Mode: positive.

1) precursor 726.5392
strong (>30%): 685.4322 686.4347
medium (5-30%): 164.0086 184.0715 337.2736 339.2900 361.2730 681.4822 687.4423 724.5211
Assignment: Ion formula C41H77NO7P+; adduct and structure open. This scan alone may not settle the call. Much of the strong signal is not assigned to this ion. tR 13.0 min.

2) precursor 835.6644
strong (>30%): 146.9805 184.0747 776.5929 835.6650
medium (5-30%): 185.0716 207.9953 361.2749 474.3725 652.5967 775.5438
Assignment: A weak lead: SM 44:4;O3, C49H93N2O7P, [M+H-H2O]+. tR 13.1 min.
Assigned peaks: 652.5967 C44H78NO2+; 776.5929 C46H83NO6P+; 835.6650 C49H92N2O6P+ (precursor)

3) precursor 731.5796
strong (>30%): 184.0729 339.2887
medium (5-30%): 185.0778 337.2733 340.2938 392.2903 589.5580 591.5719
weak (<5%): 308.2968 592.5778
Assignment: Ion formula probably C41H81NO7P+. The selected precursor is its M+1 isotope peak. tR 13.2 min.

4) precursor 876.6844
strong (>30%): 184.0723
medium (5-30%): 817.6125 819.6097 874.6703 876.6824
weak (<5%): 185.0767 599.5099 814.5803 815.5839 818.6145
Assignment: Ion C52H95NO7P+, likely [M+H]+ of C52H94NO7P; structure open. tR 13.2 min.
Assigned peaks: 599.5099 C36H72O4P+; 876.6824 C52H95NO7P+ (precursor)

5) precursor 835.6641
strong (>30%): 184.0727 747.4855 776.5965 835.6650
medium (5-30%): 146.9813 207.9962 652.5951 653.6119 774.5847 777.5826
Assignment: A weak lead: SM 44:5;O2, C49H91N2O6P, [M+H]+. tR 13.2 min.
Assigned peaks: 652.5951 C44H78NO2+; 774.5847 C47H83O6P+•; 776.5965 C47H85O6P+•; 777.5826 C45H82N2O6P+; 835.6650 C49H92N2O6P+ (precursor)

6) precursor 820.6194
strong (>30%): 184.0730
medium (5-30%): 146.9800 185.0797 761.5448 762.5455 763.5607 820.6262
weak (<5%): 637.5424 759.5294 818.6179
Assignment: Likely the lipid PC O-40:6 (C48H86NO7P, [M+H]+). tR 13.2 min.
Assigned peaks: 185.0797 C9H13O4+; 761.5448 C45H78O7P+; 763.5607 C45H80O7P+

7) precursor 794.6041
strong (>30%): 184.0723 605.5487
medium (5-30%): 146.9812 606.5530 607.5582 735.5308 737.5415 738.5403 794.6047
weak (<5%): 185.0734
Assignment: Ion formula probably C44H86NNaO7P+. tR 13.3 min.
Assigned peaks: 146.9812 C2H5NaO4P+; 737.5415 C41H79NaO7P+; 794.6047 C44H86NNaO7P+ (precursor)

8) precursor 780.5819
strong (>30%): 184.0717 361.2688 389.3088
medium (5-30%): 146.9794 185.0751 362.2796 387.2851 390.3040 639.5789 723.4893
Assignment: Ion formula probably C45H83NO7P+. tR 13.3 min.
Assigned peaks: 361.2688 C23H37O3+; 387.2851 C25H39O3+; 639.5789 C40H80O3P+

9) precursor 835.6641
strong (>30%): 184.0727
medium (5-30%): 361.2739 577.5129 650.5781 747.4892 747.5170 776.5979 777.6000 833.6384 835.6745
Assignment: Ion C49H92N2O6P+, likely [M+H]+ of C49H91N2O6P; structure open. tR 13.3 min.
Assigned peaks: 776.5979 C47H85O6P+•; 777.6000 C46H84NO6P+•

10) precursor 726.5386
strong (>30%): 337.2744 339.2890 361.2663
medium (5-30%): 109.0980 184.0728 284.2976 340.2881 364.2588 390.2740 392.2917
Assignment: Ion formula probably C41H77NO7P+. tR 13.4 min.
Assigned peaks: 337.2744 C24H35N+•; 339.2890 C24H37N+•

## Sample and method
Sample origin: Homo sapiens
MS platform: maXis
Study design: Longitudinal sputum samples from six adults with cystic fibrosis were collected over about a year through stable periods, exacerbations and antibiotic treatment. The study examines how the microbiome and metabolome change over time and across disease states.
Material: sputum
Clinical group: cystic fibrosis
Extract: ethyl acetate and methanol
Method: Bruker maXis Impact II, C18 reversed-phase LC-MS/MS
Project: Longitudinal CF Sputum Samples
Keywords: Cystic Fibrosis
